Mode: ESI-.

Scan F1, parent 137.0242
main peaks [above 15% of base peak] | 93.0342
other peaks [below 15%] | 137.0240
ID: Ion C7H5O3-, likely [M-H]- of C7H6O3; structure open. This scan alone may not settle the call. Estimated probability 0.84. RT = 6.2 min Collision energy 35.
Structure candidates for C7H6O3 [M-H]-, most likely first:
- Salicylic acid, O=C(O)c1ccccc1O (32%)
- 4-Hydroxybenzoic acid, O=C(O)c1ccc(O)cc1 (3%)
- none of these (65%)
Annotated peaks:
- 137.0240 precursor
- 93.0342 C6H5O- loss of CO2

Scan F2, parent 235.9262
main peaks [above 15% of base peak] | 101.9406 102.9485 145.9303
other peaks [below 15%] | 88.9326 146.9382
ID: Reads as inorganic or metal-containing ion. Estimated probability 0.80. RT = 6.2 min Collision energy 35.

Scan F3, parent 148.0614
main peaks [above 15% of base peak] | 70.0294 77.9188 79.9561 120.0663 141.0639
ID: Best ion formula, uncertain: C5H10NO4-. This scan alone may not settle the call. Estimated probability 0.86. RT = 6.2 min Collision energy 35.
Annotated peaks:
- 120.0663 C4H10NO3- loss of CO
- 70.0294 C3H4NO- loss of C2H6O3

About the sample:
Organism or sample type: Homo sapiens
Acquired on: Thermo Fusion Tribrid Orbitrap
Material: colon biopsy
Clinical group: ulcerative colitis
Treatment: after FMT-AID
Sample: chromatography: Reversed phase; ACQUITY UPLC CSH C18 (100 x 1 mm, 1.7 um); factor: Post-FMT; sample source: Biopsy
Data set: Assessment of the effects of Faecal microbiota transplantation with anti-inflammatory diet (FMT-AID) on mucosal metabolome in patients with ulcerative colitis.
